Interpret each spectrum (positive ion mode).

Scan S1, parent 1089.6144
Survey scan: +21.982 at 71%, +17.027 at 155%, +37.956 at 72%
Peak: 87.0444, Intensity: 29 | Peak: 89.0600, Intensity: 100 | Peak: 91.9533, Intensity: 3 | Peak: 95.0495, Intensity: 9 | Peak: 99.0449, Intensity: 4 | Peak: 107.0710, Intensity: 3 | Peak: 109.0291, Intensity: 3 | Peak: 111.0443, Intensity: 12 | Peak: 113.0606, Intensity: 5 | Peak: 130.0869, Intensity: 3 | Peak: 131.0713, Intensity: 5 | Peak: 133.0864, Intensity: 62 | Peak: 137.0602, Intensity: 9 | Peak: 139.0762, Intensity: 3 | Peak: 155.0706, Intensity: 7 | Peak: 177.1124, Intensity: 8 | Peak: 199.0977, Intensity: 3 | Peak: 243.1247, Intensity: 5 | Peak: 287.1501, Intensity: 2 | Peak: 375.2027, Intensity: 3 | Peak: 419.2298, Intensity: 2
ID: Fragments with one fitting formula: 89.0600 C4H9O2+, 87.0444 C4H7O2+. RT 1.2 min. CE 27.5.

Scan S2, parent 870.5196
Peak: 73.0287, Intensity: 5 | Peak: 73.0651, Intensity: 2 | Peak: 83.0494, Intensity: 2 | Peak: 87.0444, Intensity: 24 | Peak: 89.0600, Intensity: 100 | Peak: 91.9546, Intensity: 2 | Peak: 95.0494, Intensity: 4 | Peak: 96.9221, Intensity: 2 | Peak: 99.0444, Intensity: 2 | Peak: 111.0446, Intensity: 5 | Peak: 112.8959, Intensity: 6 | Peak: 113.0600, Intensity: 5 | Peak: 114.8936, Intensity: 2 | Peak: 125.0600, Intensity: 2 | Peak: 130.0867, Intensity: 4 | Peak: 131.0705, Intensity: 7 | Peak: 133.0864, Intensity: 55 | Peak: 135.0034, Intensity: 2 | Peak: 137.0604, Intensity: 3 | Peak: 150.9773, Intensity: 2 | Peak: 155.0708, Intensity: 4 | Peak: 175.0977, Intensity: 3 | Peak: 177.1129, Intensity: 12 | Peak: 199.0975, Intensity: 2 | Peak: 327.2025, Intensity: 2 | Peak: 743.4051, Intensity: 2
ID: Fragments with one fitting formula: 89.0600 C4H9O2+, 87.0444 C4H7O2+. The spectrum may be mixed. RT 1.3 min. CE 27.5.

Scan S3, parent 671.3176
Peak: 56.0848, Intensity: 5 | Peak: 87.0444, Intensity: 18 C4H7O2+ | Peak: 89.0599, Intensity: 72 C4H9O2+ | Peak: 91.9492, Intensity: 20 | Peak: 96.9225, Intensity: 11 | Peak: 98.0490, Intensity: 6 | Peak: 112.8965, Intensity: 7 | Peak: 133.0866, Intensity: 41 C6H13O3+ | Peak: 150.9773, Intensity: 6 | Peak: 177.1130, Intensity: 7 C8H17O4+ | Peak: 182.9375, Intensity: 5 | Peak: 207.0591, Intensity: 6 | Peak: 584.0820, Intensity: 6 | Peak: 633.3358, Intensity: 10 | Peak: 633.8469, Intensity: 11 | Peak: 634.3383, Intensity: 14 | Peak: 671.3197, Intensity: 100 precursor
ID: Tentatively O=S(=O)(O)OCCOCCOCCOCCOCCOCCOCCOCCOCCOCCOCCOCCOCCO (C26H54O17S, [M+H]+). Confidence 0.59. RT 1.3 min. CE 27.5.
Chance of each structure for C26H54O17S [M+H]+: O=S(=O)(O)OCCOCCOCCOCCOCCOCCOCCOCCOCCOCCOCCOCCOCCO 59%; something else 41%

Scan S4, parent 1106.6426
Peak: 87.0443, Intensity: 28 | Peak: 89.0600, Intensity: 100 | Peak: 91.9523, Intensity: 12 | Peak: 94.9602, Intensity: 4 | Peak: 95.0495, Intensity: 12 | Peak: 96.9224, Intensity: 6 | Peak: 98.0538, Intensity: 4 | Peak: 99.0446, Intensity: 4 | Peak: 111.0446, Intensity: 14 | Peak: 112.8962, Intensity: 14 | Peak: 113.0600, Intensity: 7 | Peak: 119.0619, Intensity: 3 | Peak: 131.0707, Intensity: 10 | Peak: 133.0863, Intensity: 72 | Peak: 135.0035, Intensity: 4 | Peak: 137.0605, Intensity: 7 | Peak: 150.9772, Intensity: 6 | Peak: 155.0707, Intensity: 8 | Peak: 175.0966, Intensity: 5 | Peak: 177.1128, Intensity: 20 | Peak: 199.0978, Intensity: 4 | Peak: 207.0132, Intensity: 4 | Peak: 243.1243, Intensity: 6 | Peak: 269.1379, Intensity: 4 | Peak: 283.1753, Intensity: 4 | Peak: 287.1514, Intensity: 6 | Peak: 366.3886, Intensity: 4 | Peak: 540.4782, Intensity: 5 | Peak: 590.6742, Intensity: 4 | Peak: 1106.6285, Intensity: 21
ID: Fragments with one fitting formula: 89.0600 C4H9O2+, 87.0443 C4H7O2+. RT 1.3 min. CE 27.5.

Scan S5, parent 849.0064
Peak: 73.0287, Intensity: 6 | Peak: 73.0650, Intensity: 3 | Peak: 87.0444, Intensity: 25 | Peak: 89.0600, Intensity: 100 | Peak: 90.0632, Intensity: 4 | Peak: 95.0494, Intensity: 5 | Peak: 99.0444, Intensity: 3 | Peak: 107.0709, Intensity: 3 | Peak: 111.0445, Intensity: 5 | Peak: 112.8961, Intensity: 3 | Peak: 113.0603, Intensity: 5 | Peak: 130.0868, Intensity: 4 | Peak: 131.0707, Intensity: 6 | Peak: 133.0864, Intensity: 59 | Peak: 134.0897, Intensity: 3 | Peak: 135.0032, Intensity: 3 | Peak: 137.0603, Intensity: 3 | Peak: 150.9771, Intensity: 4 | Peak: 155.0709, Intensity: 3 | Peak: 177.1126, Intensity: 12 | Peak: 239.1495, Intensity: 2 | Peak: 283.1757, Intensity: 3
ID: Fragments with one fitting formula: 89.0600 C4H9O2+, 87.0444 C4H7O2+, 73.0287 C3H5O2+. The spectrum may be mixed. RT 1.3 min. CE 27.5.

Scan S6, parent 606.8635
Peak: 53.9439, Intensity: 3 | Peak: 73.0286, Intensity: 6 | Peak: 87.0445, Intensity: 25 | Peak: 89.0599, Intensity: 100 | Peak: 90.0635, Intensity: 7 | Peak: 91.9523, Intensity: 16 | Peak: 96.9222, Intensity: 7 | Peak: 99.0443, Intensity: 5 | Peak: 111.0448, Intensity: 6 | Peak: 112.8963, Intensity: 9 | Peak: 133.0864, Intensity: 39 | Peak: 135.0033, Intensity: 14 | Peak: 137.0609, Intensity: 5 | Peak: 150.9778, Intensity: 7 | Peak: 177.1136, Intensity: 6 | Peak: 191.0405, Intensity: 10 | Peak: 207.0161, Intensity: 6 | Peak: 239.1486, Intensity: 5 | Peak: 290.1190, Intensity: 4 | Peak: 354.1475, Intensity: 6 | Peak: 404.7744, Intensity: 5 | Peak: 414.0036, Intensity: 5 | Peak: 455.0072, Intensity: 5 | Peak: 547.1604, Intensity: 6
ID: Fragments with one fitting formula: 89.0599 C4H9O2+, 87.0445 C4H7O2+, 73.0286 C3H5O2+. RT 1.3 min. CE 27.5.

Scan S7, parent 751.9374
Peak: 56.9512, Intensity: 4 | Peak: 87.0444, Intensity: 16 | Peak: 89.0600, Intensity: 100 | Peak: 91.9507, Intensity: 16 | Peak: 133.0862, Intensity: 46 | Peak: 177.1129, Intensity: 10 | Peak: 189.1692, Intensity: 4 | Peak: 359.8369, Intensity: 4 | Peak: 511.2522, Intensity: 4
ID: Fragments with one fitting formula: 89.0600 C4H9O2+, 87.0444 C4H7O2+. The spectrum may be mixed. RT 1.3 min. CE 27.5.

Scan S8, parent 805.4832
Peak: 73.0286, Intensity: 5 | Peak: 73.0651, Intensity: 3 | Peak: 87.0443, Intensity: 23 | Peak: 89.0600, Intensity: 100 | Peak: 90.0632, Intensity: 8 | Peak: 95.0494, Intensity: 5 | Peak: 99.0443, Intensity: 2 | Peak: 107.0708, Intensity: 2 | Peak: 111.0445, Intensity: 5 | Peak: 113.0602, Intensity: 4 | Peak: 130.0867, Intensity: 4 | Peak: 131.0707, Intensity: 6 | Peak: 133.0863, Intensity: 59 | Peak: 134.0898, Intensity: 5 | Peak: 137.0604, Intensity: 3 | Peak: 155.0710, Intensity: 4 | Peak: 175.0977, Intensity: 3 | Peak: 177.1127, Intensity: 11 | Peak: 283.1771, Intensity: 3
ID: Fragments with one fitting formula: 89.0600 C4H9O2+, 87.0443 C4H7O2+. RT 1.3 min. CE 27.5.

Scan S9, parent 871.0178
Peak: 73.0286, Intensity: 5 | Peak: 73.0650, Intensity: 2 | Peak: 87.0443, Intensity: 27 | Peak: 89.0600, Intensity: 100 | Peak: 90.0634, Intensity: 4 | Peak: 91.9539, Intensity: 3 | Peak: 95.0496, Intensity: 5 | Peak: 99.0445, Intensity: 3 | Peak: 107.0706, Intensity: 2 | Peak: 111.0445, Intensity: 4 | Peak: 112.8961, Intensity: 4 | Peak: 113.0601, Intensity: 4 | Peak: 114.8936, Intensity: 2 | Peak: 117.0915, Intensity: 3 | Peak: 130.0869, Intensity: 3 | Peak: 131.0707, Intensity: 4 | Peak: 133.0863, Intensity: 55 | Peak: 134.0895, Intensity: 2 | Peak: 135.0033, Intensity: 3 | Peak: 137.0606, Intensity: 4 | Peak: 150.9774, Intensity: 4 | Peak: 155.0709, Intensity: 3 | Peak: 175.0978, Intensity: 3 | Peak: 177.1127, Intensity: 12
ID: Fragments with one fitting formula: 89.0600 C4H9O2+, 87.0443 C4H7O2+, 73.0286 C3H5O2+. The spectrum may be mixed. RT 1.3 min. CE 27.5.

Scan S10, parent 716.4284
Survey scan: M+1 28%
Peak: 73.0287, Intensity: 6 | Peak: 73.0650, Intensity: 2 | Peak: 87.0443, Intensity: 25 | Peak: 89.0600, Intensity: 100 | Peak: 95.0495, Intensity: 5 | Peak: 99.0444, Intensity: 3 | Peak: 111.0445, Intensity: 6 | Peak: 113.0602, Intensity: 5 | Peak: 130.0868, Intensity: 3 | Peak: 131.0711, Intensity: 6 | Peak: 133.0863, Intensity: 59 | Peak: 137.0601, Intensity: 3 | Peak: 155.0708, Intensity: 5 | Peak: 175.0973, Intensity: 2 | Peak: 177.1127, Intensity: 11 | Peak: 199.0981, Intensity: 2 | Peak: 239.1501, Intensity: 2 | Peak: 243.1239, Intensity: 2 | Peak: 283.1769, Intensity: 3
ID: Fragments with one fitting formula: 89.0600 C4H9O2+, 87.0443 C4H7O2+, 73.0287 C3H5O2+. Tentative formulas, best first: C40H63NO8P+ (100% of fragment height). RT 1.3 min. CE 27.5.

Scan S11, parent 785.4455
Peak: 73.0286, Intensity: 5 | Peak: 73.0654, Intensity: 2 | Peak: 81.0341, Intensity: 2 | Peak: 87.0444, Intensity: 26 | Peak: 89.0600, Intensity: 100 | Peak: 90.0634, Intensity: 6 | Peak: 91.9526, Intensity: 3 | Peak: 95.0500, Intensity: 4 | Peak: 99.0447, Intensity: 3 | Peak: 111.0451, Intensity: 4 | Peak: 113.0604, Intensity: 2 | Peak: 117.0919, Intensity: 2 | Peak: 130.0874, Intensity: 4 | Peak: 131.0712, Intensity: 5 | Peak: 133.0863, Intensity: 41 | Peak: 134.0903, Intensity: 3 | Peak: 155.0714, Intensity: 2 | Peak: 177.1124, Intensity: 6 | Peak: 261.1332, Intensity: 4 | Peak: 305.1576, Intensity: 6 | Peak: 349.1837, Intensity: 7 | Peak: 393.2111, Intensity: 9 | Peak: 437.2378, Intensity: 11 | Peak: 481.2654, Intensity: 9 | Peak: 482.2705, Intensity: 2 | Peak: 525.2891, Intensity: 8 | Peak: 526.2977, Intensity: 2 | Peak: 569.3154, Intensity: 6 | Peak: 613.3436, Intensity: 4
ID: Fragments with one fitting formula: 89.0600 C4H9O2+, 87.0444 C4H7O2+, 73.0286 C3H5O2+. RT 1.3 min. CE 27.5.

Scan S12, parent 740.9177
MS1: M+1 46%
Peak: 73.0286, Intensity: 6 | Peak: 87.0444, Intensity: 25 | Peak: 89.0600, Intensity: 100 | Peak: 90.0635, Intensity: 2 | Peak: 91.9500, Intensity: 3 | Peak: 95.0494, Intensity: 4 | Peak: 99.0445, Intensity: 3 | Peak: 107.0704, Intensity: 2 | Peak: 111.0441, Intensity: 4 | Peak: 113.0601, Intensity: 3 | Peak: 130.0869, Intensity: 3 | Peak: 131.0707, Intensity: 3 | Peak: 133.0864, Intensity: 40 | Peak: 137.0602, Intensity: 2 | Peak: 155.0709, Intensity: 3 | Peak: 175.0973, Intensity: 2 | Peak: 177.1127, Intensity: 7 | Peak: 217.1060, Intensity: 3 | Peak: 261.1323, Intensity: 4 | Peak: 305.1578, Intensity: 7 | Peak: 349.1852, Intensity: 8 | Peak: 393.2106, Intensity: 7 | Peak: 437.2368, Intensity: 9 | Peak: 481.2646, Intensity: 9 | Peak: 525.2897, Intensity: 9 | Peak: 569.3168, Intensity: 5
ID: Likely multiply charged ion. This ion alone may not settle the call. Confidence 0.90. RT 1.3 min. CE 27.5.

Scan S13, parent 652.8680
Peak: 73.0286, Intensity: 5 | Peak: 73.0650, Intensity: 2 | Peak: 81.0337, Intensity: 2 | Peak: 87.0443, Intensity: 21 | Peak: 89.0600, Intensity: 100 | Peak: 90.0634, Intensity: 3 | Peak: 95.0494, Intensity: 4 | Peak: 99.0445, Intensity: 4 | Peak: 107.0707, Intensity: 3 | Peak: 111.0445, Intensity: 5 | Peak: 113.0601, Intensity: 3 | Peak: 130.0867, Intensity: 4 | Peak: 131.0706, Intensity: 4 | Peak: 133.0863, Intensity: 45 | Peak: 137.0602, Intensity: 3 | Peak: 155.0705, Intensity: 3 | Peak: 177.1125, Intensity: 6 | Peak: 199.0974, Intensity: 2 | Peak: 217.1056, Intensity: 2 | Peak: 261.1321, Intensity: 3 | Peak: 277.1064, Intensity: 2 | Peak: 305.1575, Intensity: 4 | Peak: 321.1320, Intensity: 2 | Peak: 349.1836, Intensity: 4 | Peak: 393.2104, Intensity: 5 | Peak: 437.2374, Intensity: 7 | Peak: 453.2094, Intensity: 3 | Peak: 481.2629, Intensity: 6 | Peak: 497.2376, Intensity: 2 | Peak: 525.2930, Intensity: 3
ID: Fragments with one fitting formula: 89.0600 C4H9O2+, 87.0443 C4H7O2+. RT 1.3 min. CE 27.5.

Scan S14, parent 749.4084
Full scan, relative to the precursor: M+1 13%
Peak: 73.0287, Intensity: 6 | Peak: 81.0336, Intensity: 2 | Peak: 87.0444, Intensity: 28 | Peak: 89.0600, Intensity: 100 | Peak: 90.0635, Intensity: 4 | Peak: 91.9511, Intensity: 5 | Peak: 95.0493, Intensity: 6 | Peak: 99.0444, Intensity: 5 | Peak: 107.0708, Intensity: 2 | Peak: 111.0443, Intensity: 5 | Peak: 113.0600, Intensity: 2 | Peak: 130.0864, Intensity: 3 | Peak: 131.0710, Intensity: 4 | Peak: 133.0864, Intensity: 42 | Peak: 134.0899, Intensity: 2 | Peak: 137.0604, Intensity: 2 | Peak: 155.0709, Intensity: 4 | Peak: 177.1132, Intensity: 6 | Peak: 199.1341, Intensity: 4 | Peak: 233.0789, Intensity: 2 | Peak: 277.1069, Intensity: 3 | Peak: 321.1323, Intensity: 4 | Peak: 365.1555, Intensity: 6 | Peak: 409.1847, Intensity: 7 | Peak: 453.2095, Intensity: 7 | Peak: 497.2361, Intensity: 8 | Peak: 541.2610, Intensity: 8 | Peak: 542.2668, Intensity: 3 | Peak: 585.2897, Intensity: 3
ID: Fragments with one fitting formula: 89.0600 C4H9O2+, 87.0444 C4H7O2+, 73.0287 C3H5O2+. Tentative formulas, best first: C33H66O16P+ (93% of fragment height). RT 1.4 min. CE 27.5.

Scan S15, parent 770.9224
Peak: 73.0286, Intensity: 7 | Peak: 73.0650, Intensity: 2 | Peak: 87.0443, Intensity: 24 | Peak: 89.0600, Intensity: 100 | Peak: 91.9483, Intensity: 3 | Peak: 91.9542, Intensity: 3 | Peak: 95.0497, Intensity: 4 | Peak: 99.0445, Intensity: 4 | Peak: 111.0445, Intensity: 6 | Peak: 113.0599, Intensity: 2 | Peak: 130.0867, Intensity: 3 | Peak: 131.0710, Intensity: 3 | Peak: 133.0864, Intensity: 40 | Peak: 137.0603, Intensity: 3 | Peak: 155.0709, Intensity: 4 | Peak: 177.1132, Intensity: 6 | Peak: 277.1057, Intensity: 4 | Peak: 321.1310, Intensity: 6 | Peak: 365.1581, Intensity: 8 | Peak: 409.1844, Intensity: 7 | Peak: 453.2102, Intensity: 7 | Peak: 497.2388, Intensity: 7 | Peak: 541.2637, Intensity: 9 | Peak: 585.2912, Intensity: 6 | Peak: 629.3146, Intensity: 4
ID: Likely multiply charged ion. This ion alone may not settle the call. Confidence 0.90. The spectrum may be mixed. RT 1.4 min. CE 27.5.

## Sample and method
Source: Mus musculus
MS platform: Thermo Q Exactive Orbitrap
Study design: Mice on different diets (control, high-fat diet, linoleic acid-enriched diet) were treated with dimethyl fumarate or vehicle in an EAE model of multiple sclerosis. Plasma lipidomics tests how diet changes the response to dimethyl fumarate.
Material: blood plasma
Medium: linoleic acid-enriched diet
Treatment: vehicle
This injection: chromatography: Reversed phase; Thermo Acclaim C30 (150 x 2.1mm,3um); diet: LA
Title: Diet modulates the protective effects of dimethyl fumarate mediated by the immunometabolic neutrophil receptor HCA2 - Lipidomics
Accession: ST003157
